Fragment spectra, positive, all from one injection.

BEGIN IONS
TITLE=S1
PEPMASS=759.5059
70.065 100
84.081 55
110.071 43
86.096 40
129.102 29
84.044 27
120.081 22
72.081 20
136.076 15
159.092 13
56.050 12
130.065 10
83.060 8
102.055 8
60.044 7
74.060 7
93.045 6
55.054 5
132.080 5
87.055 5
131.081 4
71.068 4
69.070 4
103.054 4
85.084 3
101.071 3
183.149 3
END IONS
Fragments with one fitting formula: 159.092 C10H11N2+, 132.080 C9H10N+, 130.065 C9H8N+, 110.071 C5H8N3+, 102.055 C4H8NO2+, 93.045 C5H5N2+, 86.096 C5H12N+, 84.081 C5H10N+, 84.044 C4H6NO+, 83.060 C4H7N2+, 74.060 C3H8NO+, 72.081 C4H10N+, 70.065 C4H8N+, 60.044 C2H6NO+, 56.050 C3H6N+, 55.054 C4H7+. Possible markers: 110.071 (histidine immonium), 86.096 (leucine or isoleucine immonium), 84.081 (lysine or pipecolate immonium). RT = 4.8 min

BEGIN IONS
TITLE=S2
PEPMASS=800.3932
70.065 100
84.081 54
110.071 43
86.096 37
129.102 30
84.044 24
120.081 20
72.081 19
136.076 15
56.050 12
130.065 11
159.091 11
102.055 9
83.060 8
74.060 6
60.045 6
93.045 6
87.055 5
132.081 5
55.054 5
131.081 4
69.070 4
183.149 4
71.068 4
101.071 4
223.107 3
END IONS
Fragments with one fitting formula: 159.091 C10H11N2+, 132.081 C9H10N+, 130.065 C9H8N+, 110.071 C5H8N3+, 102.055 C4H8NO2+, 93.045 C5H5N2+, 87.055 C3H7N2O+, 86.096 C5H12N+, 84.081 C5H10N+, 84.044 C4H6NO+, 83.060 C4H7N2+, 74.060 C3H8NO+, 72.081 C4H10N+, 70.065 C4H8N+, 60.045 C2H6NO+, 56.050 C3H6N+. Possible markers: 110.071 (histidine immonium), 86.096 (leucine or isoleucine immonium), 84.081 (lysine or pipecolate immonium). RT = 4.8 min

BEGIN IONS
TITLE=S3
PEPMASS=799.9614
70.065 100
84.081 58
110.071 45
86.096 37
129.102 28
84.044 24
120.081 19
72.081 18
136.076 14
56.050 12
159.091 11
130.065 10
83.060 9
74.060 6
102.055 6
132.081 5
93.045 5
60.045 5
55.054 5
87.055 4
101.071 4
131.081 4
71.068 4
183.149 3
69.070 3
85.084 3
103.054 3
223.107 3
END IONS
Fragments with one fitting formula: 159.091 C10H11N2+, 132.081 C9H10N+, 130.065 C9H8N+, 110.071 C5H8N3+, 102.055 C4H8NO2+, 93.045 C5H5N2+, 86.096 C5H12N+, 84.081 C5H10N+, 84.044 C4H6NO+, 83.060 C4H7N2+, 74.060 C3H8NO+, 72.081 C4H10N+, 70.065 C4H8N+, 60.045 C2H6NO+, 56.050 C3H6N+. Possible markers: 110.071 (histidine immonium), 86.096 (leucine or isoleucine immonium), 84.081 (lysine or pipecolate immonium). RT = 4.8 min

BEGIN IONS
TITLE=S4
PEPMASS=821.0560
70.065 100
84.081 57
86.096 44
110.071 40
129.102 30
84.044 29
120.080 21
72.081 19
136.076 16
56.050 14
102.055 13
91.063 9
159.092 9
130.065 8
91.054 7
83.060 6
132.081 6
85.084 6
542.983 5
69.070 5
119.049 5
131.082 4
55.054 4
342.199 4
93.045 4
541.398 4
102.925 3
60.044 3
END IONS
Fragments with one fitting formula: 132.081 C9H10N+, 130.065 C9H8N+, 110.071 C5H8N3+, 102.055 C4H8NO2+, 91.054 C7H7+, 86.096 C5H12N+, 84.081 C5H10N+, 84.044 C4H6NO+, 83.060 C4H7N2+, 72.081 C4H10N+, 70.065 C4H8N+, 69.070 C5H9+, 56.050 C3H6N+. Possible markers: 110.071 (histidine immonium), 86.096 (leucine or isoleucine immonium), 84.081 (lysine or pipecolate immonium). RT = 4.8 min

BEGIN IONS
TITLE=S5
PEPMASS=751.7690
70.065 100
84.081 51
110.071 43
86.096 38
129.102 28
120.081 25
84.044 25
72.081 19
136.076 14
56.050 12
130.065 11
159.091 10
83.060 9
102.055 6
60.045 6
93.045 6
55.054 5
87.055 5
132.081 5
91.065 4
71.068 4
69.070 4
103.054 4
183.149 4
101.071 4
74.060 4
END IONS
Fragments with one fitting formula: 159.091 C10H11N2+, 132.081 C9H10N+, 130.065 C9H8N+, 110.071 C5H8N3+, 102.055 C4H8NO2+, 93.045 C5H5N2+, 87.055 C3H7N2O+, 86.096 C5H12N+, 84.081 C5H10N+, 84.044 C4H6NO+, 83.060 C4H7N2+, 72.081 C4H10N+, 70.065 C4H8N+, 60.045 C2H6NO+, 56.050 C3H6N+, 55.054 C4H7+. Possible markers: 110.071 (histidine immonium), 86.096 (leucine or isoleucine immonium), 84.081 (lysine or pipecolate immonium). RT = 4.8 min

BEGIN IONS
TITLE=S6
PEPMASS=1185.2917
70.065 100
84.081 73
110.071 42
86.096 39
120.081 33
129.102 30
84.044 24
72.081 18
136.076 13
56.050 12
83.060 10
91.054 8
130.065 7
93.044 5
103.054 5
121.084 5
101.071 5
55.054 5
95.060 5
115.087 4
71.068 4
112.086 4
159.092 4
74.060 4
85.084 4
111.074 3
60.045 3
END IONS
Fragments with one fitting formula: 130.065 C9H8N+, 110.071 C5H8N3+, 103.054 C8H7+, 93.044 C5H5N2+, 91.054 C7H7+, 86.096 C5H12N+, 84.081 C5H10N+, 84.044 C4H6NO+, 83.060 C4H7N2+, 72.081 C4H10N+, 70.065 C4H8N+, 56.050 C3H6N+. Possible markers: 110.071 (histidine immonium), 86.096 (leucine or isoleucine immonium), 84.081 (lysine or pipecolate immonium). RT = 4.8 min

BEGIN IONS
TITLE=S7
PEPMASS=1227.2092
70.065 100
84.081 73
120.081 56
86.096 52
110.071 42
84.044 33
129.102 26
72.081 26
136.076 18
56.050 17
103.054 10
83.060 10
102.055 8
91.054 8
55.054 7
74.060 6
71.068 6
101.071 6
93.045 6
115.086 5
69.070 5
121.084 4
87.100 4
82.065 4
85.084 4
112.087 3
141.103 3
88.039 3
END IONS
Fragments with one fitting formula: 115.086 C5H11N2O+, 110.071 C5H8N3+, 103.054 C8H7+, 102.055 C4H8NO2+, 101.071 C4H9N2O+, 93.045 C5H5N2+, 91.054 C7H7+, 86.096 C5H12N+, 84.081 C5H10N+, 84.044 C4H6NO+, 83.060 C4H7N2+, 74.060 C3H8NO+, 72.081 C4H10N+, 70.065 C4H8N+, 56.050 C3H6N+, 55.054 C4H7+. Possible markers: 110.071 (histidine immonium), 86.096 (leucine or isoleucine immonium), 84.081 (lysine or pipecolate immonium). RT = 4.8 min

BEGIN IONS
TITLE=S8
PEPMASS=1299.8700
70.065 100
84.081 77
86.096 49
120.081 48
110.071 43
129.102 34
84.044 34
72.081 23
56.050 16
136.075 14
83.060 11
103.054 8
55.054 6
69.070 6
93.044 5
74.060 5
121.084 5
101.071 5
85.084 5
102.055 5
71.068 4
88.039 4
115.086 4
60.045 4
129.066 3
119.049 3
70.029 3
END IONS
Fragments with one fitting formula: 110.071 C5H8N3+, 103.054 C8H7+, 102.055 C4H8NO2+, 101.071 C4H9N2O+, 93.044 C5H5N2+, 86.096 C5H12N+, 84.081 C5H10N+, 84.044 C4H6NO+, 83.060 C4H7N2+, 74.060 C3H8NO+, 72.081 C4H10N+, 70.065 C4H8N+, 69.070 C5H9+, 56.050 C3H6N+, 55.054 C4H7+. Possible markers: 110.071 (histidine immonium), 86.096 (leucine or isoleucine immonium), 84.081 (lysine or pipecolate immonium). RT = 4.8 min

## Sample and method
Organism or sample type: Mus musculus
Instrument: Q Exactive
Sample: material: liver; extract: 70% methanol
Project: BAAT knockout mouse metabolome
